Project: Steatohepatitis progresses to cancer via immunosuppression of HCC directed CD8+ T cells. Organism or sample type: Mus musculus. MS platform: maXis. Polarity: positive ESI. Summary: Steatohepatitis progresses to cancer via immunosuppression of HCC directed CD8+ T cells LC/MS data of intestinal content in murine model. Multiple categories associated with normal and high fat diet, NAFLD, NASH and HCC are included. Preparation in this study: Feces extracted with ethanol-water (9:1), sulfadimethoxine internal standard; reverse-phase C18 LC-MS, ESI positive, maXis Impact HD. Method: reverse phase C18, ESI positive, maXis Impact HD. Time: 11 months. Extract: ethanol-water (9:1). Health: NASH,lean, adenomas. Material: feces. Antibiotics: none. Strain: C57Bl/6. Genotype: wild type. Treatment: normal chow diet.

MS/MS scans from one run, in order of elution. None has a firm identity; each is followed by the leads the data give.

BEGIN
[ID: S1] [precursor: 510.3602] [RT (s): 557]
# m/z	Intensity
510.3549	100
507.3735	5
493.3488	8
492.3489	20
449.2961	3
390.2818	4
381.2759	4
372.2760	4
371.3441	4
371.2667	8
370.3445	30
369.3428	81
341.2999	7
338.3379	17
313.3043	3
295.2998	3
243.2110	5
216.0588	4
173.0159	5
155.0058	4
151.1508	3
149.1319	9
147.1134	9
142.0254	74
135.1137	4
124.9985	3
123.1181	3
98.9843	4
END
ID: Neutral losses: H2O to 492.3489, C2H8NO4P to 369.3428. By mass alone: 149.1319 C11H17+.

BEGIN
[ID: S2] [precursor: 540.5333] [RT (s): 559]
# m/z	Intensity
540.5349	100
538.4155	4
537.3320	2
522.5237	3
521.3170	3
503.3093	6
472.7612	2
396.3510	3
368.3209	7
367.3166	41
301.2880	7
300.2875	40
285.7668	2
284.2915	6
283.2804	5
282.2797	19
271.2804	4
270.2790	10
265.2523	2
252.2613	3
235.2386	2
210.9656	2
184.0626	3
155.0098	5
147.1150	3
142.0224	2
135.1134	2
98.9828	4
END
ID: Best ion formula, uncertain: C34H70NO3+. A better scan would help confirm this.

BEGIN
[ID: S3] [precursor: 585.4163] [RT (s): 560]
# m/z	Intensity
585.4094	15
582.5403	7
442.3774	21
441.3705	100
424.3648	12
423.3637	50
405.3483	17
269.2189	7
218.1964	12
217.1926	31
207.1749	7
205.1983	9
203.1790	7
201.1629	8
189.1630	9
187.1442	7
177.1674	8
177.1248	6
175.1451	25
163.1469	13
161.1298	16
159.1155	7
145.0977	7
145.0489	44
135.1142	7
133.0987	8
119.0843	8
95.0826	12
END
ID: Best ion formula, uncertain: C36H57O6+. Confidence 0.86.
Annotated peaks: 119.0843 = C9H11+ | 133.0987 = C10H13+ | 135.1142 = C10H15+ | 145.0489 = C6H9O4+ | 159.1155 = C12H15+ | 161.1298 = C12H17+ | 163.1469 = C12H19+ | 175.1451 = C13H19+ | 177.1248 = C12H17O+ | 189.1630 = C14H21+ | 201.1629 = C15H21+ | 203.1790 = C15H23+ | 217.1926 = C16H25+ | 405.3483 = C30H45+ | 441.3705 = C30H49O2+ | 585.4094 = C36H57O6+ precursor

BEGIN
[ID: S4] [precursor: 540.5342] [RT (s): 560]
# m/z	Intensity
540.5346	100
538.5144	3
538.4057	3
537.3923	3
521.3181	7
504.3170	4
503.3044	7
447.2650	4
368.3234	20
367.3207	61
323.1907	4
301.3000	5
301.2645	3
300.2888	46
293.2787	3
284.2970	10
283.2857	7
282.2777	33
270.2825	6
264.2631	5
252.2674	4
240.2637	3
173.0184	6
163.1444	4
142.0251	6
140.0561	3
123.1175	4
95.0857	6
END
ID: Best ion formula, uncertain: C34H70NO3+. A better scan would help confirm this.

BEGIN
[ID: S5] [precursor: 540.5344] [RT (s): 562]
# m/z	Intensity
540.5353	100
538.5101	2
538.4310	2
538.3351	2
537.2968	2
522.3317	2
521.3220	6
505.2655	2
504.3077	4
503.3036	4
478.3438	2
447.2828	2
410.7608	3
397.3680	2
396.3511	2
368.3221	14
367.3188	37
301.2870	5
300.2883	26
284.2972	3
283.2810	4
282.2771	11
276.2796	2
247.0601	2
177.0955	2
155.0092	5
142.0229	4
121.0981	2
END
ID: Best ion formula, uncertain: C34H70NO3+. A better scan would help confirm this.

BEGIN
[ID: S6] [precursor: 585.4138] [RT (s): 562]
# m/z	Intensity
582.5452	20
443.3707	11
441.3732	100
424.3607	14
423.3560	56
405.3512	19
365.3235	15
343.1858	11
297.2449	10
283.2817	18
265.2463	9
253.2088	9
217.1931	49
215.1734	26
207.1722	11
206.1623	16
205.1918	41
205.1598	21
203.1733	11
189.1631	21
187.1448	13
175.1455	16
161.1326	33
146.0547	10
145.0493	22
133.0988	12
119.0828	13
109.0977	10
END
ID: Best ion formula, uncertain: C36H57O6+. Confidence 0.75.
Annotated peaks: 133.0988 = C10H13+ | 145.0493 = C6H9O4+ | 161.1326 = C12H17+ | 175.1455 = C13H19+ | 187.1448 = C14H19+ | 189.1631 = C14H21+ | 205.1918 = C15H25+ | 207.1722 = C14H23O+ | 217.1931 = C16H25+ | 343.1858 = C21H27O4+ | 423.3560 = C30H47O+ | 441.3732 = C30H49O2+ | 443.3707 = C26H51O5+

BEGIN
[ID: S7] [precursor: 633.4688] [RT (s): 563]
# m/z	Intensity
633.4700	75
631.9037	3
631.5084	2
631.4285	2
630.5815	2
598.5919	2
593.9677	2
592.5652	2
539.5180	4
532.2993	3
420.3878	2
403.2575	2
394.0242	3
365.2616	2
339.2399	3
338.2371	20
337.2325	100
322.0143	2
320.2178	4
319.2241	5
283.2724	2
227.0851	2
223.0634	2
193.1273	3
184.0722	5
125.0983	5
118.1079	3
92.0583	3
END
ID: Best ion formula, uncertain: C36H66NaO7+. Confidence 0.71.
Possible structures for C36H66O7 [M+Na]+ (probability): 6% CCCCCC=CCC(O)C(O)CCCCCCCC(=O)OC(CCCCCCCC(=O)O)C(O)CC=CCCCCC (in silico) | 3% CCCCCC=CCC(O)C(O)CCCCCCCC(=O)OC(CC=CCCCCC)C(O)CCCCCCCC(=O)O (in silico) | 3% CCCCCCC(O)CC=CCCCCCCC(O)C(=O)OC(CCCCCCC=CCC(O)CCCCCC)C(=O)O (in silico) | 88% none of these

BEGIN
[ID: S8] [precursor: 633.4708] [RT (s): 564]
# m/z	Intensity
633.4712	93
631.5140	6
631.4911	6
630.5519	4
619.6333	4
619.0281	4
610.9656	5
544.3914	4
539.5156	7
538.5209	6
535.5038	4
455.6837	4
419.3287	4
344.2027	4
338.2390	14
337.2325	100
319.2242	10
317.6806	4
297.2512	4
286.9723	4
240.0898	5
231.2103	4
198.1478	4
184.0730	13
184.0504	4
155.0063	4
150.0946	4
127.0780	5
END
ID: Best ion formula, uncertain: C36H66NaO7+. A better scan would help confirm this. Confidence 0.69.
Annotated peaks: 231.2103 = C17H27+ | 633.4712 = C36H66NaO7+ precursor

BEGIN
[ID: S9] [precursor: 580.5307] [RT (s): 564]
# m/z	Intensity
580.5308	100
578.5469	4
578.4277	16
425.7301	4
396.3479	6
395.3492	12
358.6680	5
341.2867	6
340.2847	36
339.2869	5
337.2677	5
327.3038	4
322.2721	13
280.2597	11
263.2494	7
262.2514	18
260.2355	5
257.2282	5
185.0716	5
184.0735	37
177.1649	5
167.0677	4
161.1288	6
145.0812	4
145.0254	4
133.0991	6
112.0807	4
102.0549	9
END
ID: Ranked ion formulas (unconfirmed): C36H70NO4+, score 0.87. The first would be C36H69NO4 as [M+H]+. If C36H70NO4+: peaks explained: 396.3479 C24H46NO3+, 395.3492 C25H47O3+, 340.2847 C20H38NO3+, 339.2869 C21H39O3+, 337.2677 C21H37O3+, 322.2721 C20H36NO2+, 280.2597 C18H34NO+, 262.2514 C18H32N+, 260.2355 C18H30N+, 167.0677 C9H11O3+, 133.0991 C10H13+, 102.0549 C4H8NO2+.

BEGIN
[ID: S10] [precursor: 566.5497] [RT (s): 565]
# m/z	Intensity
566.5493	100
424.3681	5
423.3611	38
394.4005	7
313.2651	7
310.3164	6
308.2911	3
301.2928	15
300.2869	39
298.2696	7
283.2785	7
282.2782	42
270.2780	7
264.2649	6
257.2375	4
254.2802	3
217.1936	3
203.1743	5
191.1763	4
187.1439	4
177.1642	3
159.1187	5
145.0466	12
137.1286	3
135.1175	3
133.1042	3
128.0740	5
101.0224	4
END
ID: Best ion formula, uncertain: C36H72NO3+. Confidence 0.60.
Annotated peaks: 101.0224 = C4H5O3+ | 191.1763 = C14H23+ | 217.1936 = C16H25+ | 254.2802 = C17H36N+ | 264.2649 = C18H34N+ | 270.2780 = C17H36NO+ | 282.2782 = C18H36NO+ | 298.2696 = C18H36NO2+ | 300.2869 = C18H38NO2+ | 308.2911 = C20H38NO+ | 394.4005 = C26H52NO+ | 566.5493 = C36H72NO3+ precursor
Possible structures for C36H71NO3 [M+H]+ (probability): 10% CCCCCCCCCCCCCCCCCC(=O)NCCCCCCCCCCCCCCCCCC(=O)O | 90% none of these

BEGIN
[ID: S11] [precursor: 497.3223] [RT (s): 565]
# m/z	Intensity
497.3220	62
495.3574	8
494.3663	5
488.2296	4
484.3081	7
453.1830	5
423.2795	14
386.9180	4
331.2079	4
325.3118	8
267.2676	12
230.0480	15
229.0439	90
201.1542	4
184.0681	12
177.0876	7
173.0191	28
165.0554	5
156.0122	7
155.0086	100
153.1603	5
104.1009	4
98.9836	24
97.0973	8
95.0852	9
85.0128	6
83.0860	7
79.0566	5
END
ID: Likely the lipid LPG O-18:1 (C24H49O8P, [M+H]+). Confidence 0.86.
Annotated peaks: 83.0860 = C6H11+ | 95.0852 = C7H11+ | 98.9836 = H4O4P+ | 155.0086 = C3H8O5P+ | 173.0191 = C3H10O6P+ | 177.0876 = C11H13O2+ | 229.0439 = C6H14O7P+ | 267.2676 = C18H35O+ | 423.2795 = C21H44O6P+ (C3H6O2 lost) | 497.3220 = C24H50O8P+ precursor

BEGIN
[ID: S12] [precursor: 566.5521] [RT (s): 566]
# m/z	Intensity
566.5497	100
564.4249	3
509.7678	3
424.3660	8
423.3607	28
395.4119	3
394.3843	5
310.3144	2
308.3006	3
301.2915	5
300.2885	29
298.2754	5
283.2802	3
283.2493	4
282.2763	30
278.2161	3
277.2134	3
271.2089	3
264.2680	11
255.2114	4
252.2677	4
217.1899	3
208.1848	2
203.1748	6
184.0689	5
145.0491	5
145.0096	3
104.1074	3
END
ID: Tentatively the lipid Cer 36:1;O2 (C36H71NO3, [M+H]+). Confidence 0.58.
Annotated peaks: 104.1074 = C5H14NO+ | 252.2677 = C17H34N+ | 264.2680 = C18H34N+ | 277.2134 = C18H29O2+ | 282.2763 = C18H36NO+ | 300.2885 = C18H38NO2+ | 566.5497 = C36H72NO3+ precursor

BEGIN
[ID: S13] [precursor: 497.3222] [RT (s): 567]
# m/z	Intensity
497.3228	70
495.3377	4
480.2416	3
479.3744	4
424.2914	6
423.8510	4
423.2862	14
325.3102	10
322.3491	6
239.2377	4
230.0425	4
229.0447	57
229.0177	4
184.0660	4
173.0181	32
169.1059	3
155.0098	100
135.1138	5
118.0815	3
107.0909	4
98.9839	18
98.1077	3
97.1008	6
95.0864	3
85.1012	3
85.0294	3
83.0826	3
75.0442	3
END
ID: Likely the lipid LPG O-18:1 (C24H49O8P, [M+H]+). Confidence 0.88.
Annotated peaks: 97.1008 = C7H13+ | 98.9839 = H4O4P+ | 173.0181 = C3H10O6P+ | 229.0447 = C6H14O7P+ | 325.3102 = C21H41O2+ | 423.2862 = C21H44O6P+ (C3H6O2 lost) | 497.3228 = C24H50O8P+ precursor

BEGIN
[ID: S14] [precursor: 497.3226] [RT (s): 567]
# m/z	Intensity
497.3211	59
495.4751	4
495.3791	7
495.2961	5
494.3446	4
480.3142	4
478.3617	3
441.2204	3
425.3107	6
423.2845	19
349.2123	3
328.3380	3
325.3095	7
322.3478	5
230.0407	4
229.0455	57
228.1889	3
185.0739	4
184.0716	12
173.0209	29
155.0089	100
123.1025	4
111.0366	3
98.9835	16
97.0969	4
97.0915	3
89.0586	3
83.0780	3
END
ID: Likely the lipid LPG O-18:1 (C24H49O8P, [M+H]+). Confidence 0.87.
Annotated peaks: 98.9835 = H4O4P+ | 155.0089 = C3H8O5P+ | 325.3095 = C21H41O2+ | 423.2845 = C21H44O6P+ (C3H6O2 lost) | 497.3211 = C24H50O8P+ precursor

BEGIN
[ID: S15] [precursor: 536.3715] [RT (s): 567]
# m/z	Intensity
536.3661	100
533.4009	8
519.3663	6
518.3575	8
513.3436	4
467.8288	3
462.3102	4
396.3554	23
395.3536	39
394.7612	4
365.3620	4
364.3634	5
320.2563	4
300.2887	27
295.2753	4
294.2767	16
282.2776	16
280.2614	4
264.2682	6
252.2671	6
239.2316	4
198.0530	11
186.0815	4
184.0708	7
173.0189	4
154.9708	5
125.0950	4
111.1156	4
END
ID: The ion is C27H55NO7P+. Likely class: Glycerophospholipids. A better scan would help confirm this. Confidence 0.94.
Annotated peaks: 111.1156 = C8H15+ | 125.0950 = C8H13O+ | 173.0189 = C3H10O6P+ | 184.0708 = C5H15NO4P+ | 252.2671 = C17H34N+ | 264.2682 = C18H34N+ | 280.2614 = C18H34NO+ | 282.2776 = C18H36NO+ | 294.2767 = C19H36NO+ | 300.2887 = C18H38NO2+ | 518.3575 = C27H53NO6P+ (H2O lost) | 536.3661 = C27H55NO7P+ precursor

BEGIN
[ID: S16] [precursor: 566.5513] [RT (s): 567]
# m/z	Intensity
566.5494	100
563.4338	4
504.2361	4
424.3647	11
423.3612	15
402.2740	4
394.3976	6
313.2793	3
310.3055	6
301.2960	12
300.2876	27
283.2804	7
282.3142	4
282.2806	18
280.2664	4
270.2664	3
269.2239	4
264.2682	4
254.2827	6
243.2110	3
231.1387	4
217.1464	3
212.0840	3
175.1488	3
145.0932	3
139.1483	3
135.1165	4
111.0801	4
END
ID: Best ion formula, uncertain: C36H72NO3+. A better scan would help confirm this.

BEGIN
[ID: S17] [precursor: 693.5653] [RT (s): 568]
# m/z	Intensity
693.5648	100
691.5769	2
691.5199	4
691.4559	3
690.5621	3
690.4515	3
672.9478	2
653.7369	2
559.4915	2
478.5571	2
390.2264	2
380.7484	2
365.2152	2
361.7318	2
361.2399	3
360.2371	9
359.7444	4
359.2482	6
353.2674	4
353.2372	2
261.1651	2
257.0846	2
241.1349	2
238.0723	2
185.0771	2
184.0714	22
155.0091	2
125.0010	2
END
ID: No annotation.

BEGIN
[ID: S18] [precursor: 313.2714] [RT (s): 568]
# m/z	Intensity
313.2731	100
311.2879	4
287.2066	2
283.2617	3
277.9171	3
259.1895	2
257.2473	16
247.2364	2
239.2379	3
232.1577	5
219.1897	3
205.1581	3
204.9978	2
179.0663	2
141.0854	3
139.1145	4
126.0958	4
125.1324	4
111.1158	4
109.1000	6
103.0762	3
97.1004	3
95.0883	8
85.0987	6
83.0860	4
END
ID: The ion is C19H37O3+.

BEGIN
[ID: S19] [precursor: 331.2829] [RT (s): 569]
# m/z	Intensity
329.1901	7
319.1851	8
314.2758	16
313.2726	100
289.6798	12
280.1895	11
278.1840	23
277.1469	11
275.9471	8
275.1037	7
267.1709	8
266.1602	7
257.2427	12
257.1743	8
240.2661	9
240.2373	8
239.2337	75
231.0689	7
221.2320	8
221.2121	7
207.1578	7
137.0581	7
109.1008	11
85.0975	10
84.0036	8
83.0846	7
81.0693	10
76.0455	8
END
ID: Likely formula C19H38O4 ([M+H]+, ion C19H39O4+). Confidence 0.83.
Annotated peaks: 81.0693 = C6H9+ | 83.0846 = C6H11+ | 109.1008 = C8H13+ | 207.1578 = C10H23O4+ | 239.2337 = C16H31O+ (C3H8O3 lost) | 257.2427 = C16H33O2+ (C3H6O2 lost) | 313.2726 = C19H37O3+ (H2O lost)
